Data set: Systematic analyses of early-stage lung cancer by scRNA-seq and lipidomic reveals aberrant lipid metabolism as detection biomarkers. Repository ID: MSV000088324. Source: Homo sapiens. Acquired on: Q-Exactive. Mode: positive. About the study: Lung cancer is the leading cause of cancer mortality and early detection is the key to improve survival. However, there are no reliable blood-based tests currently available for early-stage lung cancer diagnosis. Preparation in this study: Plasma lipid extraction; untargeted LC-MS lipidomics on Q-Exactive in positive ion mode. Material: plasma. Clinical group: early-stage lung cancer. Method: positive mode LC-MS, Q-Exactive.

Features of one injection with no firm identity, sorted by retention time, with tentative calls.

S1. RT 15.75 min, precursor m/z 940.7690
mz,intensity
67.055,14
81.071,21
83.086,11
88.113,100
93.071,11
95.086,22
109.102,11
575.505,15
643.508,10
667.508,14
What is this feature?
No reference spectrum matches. No formula scored well. By mass alone: 95.086 C7H11+, 88.113 C5H14N+, 81.071 C6H9+.

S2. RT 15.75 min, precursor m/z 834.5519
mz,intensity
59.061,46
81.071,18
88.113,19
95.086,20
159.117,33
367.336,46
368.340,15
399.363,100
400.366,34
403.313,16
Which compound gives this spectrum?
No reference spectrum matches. No formula scored well. By mass alone: 159.117 C12H15+, 95.086 C7H11+, 59.061 C2H7N2+.

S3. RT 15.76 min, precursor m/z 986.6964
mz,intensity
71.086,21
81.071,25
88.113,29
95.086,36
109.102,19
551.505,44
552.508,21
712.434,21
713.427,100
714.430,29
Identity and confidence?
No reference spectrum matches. No formula scored well. By mass alone: 95.086 C7H11+, 88.113 C5H14N+, 81.071 C6H9+.

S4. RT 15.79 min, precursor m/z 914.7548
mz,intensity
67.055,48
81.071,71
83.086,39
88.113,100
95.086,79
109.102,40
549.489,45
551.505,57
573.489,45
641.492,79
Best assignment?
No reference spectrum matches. No formula scored well. By mass alone: 95.086 C7H11+, 88.113 C5H14N+, 81.071 C6H9+.

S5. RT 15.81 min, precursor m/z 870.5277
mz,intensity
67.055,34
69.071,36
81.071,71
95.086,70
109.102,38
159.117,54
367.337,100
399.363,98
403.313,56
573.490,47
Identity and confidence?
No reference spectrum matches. No formula scored well. By mass alone: 159.117 C12H15+, 95.086 C7H11+, 81.071 C6H9+.

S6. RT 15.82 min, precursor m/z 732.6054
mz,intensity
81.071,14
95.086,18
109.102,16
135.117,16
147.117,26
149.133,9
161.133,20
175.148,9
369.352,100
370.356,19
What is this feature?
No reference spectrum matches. No formula scored well. By mass alone: 161.133 C12H17+, 147.117 C11H15+, 95.086 C7H11+.

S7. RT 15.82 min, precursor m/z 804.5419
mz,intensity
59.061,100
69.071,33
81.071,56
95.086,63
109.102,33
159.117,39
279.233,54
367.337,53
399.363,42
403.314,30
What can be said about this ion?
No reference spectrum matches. No formula scored well. By mass alone: 95.086 C7H11+, 81.071 C6H9+, 59.061 C2H7N2+.

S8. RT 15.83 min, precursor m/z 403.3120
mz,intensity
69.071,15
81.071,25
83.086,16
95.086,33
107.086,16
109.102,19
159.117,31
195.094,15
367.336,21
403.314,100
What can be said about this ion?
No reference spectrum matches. Tentative formulas, best first: C28H39N2+ 0.43. Mass differences fit HCl to 367.336. By mass alone: 159.117 C12H15+, 95.086 C7H11+, 81.071 C6H9+.

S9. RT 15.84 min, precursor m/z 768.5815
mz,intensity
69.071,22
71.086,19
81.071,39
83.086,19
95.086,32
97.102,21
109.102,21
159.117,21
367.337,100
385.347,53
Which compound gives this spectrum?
Ion formula probably C40H82NO12+. The call may need more than this one scan.
Candidates for C40H78O12 [M+NH4]+, with the chance of each: CCCCCCCCCCCC(=O)OCCOCCOCCOCCOCCOCCOCCOCCOCCOC(=O)CCCCCCCCC (23%) | not listed (77%)

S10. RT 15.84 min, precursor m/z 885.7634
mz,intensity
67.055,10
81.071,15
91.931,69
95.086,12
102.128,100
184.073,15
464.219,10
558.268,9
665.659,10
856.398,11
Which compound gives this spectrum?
Ion formula probably C55H101N2O6+. Another ion of the same compound would help confirm this.

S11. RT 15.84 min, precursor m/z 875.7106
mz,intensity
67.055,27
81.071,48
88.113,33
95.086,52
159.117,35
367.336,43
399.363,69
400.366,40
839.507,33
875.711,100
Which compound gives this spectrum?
Ion formula probably C55H96NaO6+.

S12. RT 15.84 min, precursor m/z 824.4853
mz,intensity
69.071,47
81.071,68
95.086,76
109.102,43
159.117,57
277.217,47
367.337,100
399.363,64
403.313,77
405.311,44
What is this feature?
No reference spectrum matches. No formula scored well. By mass alone: 95.086 C7H11+, 81.071 C6H9+, 69.071 C5H9+.

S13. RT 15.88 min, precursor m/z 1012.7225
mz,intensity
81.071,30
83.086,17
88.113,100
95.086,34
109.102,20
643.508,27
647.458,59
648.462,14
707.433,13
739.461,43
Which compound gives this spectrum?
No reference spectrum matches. No formula scored well. By mass alone: 95.086 C7H11+, 88.113 C5H14N+, 81.071 C6H9+.

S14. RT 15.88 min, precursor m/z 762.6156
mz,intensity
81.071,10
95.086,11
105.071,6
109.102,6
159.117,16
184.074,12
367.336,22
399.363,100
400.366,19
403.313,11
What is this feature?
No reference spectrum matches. No formula scored well. By mass alone: 159.117 C12H15+, 95.086 C7H11+, 81.071 C6H9+.

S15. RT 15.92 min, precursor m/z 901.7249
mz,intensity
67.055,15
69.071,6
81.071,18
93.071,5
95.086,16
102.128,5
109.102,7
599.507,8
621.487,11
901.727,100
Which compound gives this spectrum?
Ion formula probably C57H98NaO6+.

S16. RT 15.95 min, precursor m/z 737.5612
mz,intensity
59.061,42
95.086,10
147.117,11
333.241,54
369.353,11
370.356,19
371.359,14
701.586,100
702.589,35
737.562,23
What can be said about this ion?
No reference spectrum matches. No formula scored well. Mass differences fit HCl to 701.586. By mass alone: 147.117 C11H15+, 95.086 C7H11+, 59.061 C2H7N2+.

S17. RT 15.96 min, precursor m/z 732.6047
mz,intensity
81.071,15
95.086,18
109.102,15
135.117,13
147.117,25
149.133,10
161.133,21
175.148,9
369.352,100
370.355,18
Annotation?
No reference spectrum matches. No formula scored well. By mass alone: 147.117 C11H15+, 109.102 C8H13+, 95.086 C7H11+.

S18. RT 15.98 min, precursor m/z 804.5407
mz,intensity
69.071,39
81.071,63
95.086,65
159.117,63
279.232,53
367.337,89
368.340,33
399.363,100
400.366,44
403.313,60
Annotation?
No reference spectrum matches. No formula scored well. By mass alone: 95.086 C7H11+, 81.071 C6H9+, 69.071 C5H9+.

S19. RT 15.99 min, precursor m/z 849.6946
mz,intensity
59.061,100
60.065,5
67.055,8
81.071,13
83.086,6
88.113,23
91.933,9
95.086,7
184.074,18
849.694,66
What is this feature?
Composition C53H94NaO6+; not identified further. Much of the strong signal is not assigned to this ion.

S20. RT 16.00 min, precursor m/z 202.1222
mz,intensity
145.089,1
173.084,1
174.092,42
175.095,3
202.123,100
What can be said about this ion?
[M+H]+ of C13H15NO; best candidate, uncertain: 6-ethoxy-2,4-dimethylquinoline, CCOc1ccc2nc(C)cc(C)c2c1.
Candidates for C13H15NO [M+H]+, with the chance of each: 6-ethoxy-2,4-dimethylquinoline, CCOc1ccc2nc(C)cc(C)c2c1 (67%) | not listed (33%)

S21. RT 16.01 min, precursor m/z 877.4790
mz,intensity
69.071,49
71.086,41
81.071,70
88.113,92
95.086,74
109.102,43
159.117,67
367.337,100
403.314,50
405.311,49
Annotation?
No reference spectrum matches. No formula scored well. By mass alone: 95.086 C7H11+, 88.113 C5H14N+, 81.071 C6H9+.

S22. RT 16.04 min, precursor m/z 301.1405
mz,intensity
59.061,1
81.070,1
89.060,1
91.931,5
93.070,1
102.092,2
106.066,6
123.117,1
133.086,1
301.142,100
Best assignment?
Ion formula probably C16H22NaO4+. A better scan would help confirm this.

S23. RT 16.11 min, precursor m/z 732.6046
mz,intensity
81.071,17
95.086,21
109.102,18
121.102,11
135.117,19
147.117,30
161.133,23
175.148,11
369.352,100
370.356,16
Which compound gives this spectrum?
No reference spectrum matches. No formula scored well. By mass alone: 161.133 C12H17+, 147.117 C11H15+, 95.086 C7H11+.

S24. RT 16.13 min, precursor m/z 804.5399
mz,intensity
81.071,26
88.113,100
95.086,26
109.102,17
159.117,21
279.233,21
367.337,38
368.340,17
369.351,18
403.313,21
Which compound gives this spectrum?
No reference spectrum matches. No formula scored well. By mass alone: 95.086 C7H11+, 88.113 C5H14N+, 81.071 C6H9+.

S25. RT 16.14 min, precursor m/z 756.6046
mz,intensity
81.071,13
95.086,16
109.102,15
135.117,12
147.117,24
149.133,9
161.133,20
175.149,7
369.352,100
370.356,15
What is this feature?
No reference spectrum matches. Tentative formulas, best first: C43H82NO9+ 0.13. By mass alone: 147.117 C11H15+, 109.102 C8H13+, 95.086 C7H11+.

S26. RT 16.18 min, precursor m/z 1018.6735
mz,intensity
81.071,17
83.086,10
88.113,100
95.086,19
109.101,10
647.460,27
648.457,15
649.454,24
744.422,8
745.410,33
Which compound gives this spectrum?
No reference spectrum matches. No formula scored well. By mass alone: 95.086 C7H11+, 88.113 C5H14N+, 81.071 C6H9+.

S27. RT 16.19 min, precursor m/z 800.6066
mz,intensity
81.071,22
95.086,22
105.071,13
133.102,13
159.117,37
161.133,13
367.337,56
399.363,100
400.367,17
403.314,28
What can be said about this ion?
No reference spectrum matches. No formula scored well. By mass alone: 159.117 C12H15+, 95.086 C7H11+, 81.071 C6H9+.

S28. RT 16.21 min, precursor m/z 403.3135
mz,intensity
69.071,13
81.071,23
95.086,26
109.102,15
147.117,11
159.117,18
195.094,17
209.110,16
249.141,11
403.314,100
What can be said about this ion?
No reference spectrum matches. No formula scored well. By mass alone: 159.117 C12H15+, 95.086 C7H11+, 81.071 C6H9+.

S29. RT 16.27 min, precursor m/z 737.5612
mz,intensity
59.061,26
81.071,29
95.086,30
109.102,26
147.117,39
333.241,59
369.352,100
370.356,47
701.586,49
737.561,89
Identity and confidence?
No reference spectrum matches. No formula scored well. Mass differences fit HCl to 701.586. By mass alone: 147.117 C11H15+, 95.086 C7H11+, 81.071 C6H9+.

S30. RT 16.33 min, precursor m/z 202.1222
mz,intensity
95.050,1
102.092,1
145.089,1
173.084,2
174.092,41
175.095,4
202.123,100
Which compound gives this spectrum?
[M+H]+ of C13H15NO; best candidate, uncertain: 6-ethoxy-2,4-dimethylquinoline, CCOc1ccc2nc(C)cc(C)c2c1.
Candidates for C13H15NO [M+H]+, with the chance of each: 6-ethoxy-2,4-dimethylquinoline, CCOc1ccc2nc(C)cc(C)c2c1 (66%) | not listed (34%)

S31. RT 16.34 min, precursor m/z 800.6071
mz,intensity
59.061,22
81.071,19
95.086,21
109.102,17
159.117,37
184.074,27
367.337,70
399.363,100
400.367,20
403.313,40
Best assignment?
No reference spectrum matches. No formula scored well. By mass alone: 159.117 C12H15+, 95.086 C7H11+, 59.061 C2H7N2+.

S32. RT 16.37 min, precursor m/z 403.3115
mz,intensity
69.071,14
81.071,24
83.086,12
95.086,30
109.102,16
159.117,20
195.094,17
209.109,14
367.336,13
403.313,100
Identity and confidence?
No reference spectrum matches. Tentative formulas, best first: C28H39N2+ 0.41. Mass differences fit HCl to 367.336. By mass alone: 109.102 C8H13+, 95.086 C7H11+, 81.071 C6H9+.

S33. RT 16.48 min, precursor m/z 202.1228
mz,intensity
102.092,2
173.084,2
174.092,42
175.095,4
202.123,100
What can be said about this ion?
[M+H]+ of C13H15NO; best candidate, uncertain: 6-ethoxy-2,4-dimethylquinoline, CCOc1ccc2nc(C)cc(C)c2c1.
Candidates for C13H15NO [M+H]+, with the chance of each: 6-ethoxy-2,4-dimethylquinoline, CCOc1ccc2nc(C)cc(C)c2c1 (66%) | not listed (34%)

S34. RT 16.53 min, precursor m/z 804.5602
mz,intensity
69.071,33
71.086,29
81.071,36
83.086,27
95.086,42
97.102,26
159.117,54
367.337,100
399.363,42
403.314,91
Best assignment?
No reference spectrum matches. No formula scored well. By mass alone: 159.117 C12H15+, 95.086 C7H11+, 81.071 C6H9+.
